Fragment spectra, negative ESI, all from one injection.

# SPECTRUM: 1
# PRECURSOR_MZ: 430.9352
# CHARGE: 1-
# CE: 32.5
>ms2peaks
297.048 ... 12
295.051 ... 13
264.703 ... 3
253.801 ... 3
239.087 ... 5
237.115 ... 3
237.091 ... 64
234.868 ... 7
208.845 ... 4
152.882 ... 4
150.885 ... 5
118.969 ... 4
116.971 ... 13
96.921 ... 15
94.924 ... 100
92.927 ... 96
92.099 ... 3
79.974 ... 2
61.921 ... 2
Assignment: Likely inorganic or metal-containing ion. tR 0.3 min.

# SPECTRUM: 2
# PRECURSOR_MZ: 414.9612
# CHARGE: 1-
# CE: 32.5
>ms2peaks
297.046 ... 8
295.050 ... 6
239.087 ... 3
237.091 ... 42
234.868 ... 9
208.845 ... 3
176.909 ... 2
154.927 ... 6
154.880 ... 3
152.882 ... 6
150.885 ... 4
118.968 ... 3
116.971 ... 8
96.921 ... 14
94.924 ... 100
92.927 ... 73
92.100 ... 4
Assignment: Likely inorganic or metal-containing ion. tR 0.3 min.

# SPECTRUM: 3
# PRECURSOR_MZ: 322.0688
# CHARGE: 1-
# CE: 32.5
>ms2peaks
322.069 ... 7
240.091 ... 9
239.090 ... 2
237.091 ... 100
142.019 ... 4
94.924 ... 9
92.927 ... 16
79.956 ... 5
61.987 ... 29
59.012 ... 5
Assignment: Composition C11H14NO10-; not identified further. The selected precursor is its M+2 isotope peak. tR 0.3 min.

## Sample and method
Source: Homo sapiens
MS platform: Thermo Q Exactive Orbitrap
Preparation in this study: 10 million reticulocytes extracted in cold MeOH:MeCN:H2O (5:3:2); UHPLC-MS on Thermo Q Exactive, positive and negative polarity, metabolomics and lipidomics; LipidSearch for lipids.
Sample metadata: extract: MeOH:MeCN:H2O (5:3:2); material: cultured CD34+-derived reticulocytes; method: lipidomics, negative mode
Dataset: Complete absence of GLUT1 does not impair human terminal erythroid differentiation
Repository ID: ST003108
